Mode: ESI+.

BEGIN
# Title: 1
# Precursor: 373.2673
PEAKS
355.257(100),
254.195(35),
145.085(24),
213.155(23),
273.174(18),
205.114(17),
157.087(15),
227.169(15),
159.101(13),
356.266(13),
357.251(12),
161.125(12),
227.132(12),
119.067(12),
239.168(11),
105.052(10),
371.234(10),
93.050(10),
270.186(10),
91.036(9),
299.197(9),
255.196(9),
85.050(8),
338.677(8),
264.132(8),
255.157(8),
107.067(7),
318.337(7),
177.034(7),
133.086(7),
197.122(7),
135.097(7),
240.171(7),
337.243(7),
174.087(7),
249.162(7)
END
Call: Precursor loses H2O to 355.257. Low-mass fragments fit 133.086 C6H13O3+. No formula scored well. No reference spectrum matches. Retention time: 4.6 min.

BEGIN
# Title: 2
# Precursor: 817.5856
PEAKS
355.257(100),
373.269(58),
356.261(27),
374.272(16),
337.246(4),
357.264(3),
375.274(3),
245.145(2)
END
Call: Ion formula probably C48H81O10+. This ion alone may not settle the call. Much of the strong signal is not assigned to this ion. Retention time: 4.6 min.

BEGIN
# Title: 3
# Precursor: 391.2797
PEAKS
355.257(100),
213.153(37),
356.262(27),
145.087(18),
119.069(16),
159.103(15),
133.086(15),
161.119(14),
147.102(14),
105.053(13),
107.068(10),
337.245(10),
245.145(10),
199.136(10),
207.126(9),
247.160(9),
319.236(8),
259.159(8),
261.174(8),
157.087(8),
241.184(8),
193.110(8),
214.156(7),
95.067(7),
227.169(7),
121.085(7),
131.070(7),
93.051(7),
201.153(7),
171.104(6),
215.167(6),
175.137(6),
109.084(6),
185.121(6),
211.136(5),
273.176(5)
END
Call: Precursor loses 2 H2O to 355.257. Low-mass fragments fit 147.102 C7H15O3+, 145.087 C7H13O3+, 121.085 C5H13O3+. No formula scored well. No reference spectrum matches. Retention time: 4.7 min.

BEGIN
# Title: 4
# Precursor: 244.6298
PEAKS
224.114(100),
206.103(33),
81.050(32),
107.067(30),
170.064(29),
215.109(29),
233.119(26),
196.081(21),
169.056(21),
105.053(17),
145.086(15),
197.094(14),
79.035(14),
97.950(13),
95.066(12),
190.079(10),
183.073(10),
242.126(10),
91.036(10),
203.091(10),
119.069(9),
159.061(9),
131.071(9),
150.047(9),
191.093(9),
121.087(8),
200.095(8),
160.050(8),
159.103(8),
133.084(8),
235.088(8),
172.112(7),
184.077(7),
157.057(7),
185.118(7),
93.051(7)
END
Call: No formula scored well. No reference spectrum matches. Retention time: 4.7 min.

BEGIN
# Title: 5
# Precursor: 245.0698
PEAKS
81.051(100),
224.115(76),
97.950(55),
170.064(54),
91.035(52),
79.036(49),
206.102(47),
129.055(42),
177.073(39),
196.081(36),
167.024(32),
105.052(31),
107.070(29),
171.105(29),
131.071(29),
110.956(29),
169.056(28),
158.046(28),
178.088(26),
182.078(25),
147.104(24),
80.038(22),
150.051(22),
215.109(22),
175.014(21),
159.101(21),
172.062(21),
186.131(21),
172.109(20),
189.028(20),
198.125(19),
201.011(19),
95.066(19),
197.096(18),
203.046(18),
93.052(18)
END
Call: Low-mass fragments fit 131.071 C6H11O3+, 129.055 C6H9O3+, 107.070 C4H11O3+. No formula scored well. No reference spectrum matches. Retention time: 4.8 min.

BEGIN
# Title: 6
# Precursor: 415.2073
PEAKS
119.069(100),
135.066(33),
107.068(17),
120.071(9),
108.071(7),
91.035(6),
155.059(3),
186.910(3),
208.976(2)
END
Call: Ion formula probably C22H32NaO6+. A better scan would help confirm this. Retention time: 5.3 min.

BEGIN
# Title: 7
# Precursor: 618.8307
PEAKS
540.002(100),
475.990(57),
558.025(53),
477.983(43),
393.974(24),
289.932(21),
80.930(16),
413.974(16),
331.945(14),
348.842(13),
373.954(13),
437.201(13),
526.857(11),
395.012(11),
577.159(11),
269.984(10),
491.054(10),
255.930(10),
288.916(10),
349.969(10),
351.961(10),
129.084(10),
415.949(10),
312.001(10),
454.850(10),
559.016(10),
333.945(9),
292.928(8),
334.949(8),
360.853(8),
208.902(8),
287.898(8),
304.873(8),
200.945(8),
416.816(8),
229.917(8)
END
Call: Likely inorganic or metal-containing ion. Confidence 0.65. Retention time: 5.4 min.

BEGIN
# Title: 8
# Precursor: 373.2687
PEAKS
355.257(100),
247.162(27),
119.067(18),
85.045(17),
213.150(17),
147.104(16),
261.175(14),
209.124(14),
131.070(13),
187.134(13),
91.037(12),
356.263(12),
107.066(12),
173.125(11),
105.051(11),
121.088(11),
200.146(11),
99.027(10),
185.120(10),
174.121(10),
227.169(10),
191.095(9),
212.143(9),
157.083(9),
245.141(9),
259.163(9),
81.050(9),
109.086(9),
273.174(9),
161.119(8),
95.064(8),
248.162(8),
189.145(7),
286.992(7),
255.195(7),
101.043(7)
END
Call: Ion formula probably C19H37N2O5+. Retention time: 5.4 min.

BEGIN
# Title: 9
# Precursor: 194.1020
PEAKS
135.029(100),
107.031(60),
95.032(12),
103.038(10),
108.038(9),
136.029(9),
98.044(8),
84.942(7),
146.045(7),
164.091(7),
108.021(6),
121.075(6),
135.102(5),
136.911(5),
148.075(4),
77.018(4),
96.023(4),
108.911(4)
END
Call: Precursor loses C3H9N to 135.029. Low-mass fragments fit 121.075 C7H9N2+, 103.038 C4H7O3+. No formula scored well. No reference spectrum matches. Retention time: 5.5 min.

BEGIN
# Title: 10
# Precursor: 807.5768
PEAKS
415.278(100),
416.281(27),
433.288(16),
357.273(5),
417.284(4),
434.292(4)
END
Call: Ion formula probably C48H80NaO8+. A better scan would help confirm this. Much of the strong signal is not assigned to this ion. Retention time: 5.7 min.

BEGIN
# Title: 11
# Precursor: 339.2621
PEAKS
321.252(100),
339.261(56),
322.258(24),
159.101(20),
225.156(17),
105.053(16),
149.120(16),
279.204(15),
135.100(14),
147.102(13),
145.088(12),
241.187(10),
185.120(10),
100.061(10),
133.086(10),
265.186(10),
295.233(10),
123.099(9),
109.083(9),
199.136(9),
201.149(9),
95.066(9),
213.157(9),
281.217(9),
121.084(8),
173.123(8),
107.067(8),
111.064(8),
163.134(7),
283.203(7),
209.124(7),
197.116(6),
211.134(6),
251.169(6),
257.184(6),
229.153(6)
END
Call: Precursor loses H2O to 321.252. Low-mass fragments fit 147.102 C7H15O3+. No formula scored well. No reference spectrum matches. Retention time: 5.8 min.

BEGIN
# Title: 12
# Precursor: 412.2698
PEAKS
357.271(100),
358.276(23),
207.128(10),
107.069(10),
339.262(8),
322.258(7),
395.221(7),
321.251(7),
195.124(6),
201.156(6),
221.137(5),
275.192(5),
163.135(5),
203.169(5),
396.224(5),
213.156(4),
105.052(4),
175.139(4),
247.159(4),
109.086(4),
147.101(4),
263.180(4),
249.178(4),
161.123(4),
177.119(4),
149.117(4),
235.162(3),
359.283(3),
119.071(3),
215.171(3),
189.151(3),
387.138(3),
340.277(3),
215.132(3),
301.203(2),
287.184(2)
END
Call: Ion formula probably C22H38NO6+. A better scan would help confirm this. Much of the strong signal is not assigned to this ion. Retention time: 5.8 min.

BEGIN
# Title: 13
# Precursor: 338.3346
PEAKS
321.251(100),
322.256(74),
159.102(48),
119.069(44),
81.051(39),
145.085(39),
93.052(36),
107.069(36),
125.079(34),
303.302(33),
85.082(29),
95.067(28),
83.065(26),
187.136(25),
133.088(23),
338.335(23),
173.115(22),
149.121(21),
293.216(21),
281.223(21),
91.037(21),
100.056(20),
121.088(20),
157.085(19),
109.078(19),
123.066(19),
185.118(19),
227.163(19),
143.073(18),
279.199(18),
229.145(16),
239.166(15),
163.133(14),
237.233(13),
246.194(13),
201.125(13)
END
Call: No formula scored well. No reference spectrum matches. Retention time: 5.8 min.

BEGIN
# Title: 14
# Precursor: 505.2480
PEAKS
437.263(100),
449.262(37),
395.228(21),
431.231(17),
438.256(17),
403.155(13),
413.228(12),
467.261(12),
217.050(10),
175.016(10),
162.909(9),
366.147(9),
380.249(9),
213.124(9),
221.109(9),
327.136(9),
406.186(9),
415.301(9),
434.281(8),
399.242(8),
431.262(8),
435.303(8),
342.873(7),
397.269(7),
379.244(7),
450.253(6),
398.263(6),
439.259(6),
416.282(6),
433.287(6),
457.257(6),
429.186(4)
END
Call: Ion formula probably C25H37N4O5S+. A better scan would help confirm this. Much of the strong signal is not assigned to this ion. Retention time: 5.9 min.

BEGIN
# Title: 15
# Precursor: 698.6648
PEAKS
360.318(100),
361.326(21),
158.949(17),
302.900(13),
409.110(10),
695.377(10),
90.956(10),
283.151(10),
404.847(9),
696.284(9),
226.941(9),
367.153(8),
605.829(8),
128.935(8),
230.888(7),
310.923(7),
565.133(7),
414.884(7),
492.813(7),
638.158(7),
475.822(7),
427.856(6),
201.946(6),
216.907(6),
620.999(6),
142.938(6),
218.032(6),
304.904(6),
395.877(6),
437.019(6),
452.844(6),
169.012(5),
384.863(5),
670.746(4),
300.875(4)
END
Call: Ion formula probably C43H88NO5+. A better scan would help confirm this. Much of the strong signal is not assigned to this ion. Retention time: 6.1 min.

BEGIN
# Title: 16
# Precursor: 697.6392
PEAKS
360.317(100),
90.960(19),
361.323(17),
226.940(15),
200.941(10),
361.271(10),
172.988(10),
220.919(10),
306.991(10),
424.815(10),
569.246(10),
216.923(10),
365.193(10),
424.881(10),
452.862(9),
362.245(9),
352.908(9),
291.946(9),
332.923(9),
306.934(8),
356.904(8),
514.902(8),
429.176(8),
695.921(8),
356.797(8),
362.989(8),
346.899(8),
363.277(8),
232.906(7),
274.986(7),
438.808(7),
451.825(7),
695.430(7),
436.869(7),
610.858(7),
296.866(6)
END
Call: Likely inorganic or metal-containing ion. Confidence 0.65. Retention time: 6.1 min.

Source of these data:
Acquired on: maXis
Method: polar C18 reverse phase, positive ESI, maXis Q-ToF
Extract: methanol
Run type: medium control
Strain: Lachnospiraceae sp. CC70A
Medium: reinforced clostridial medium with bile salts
Time: 72 h anaerobic incubation
Title: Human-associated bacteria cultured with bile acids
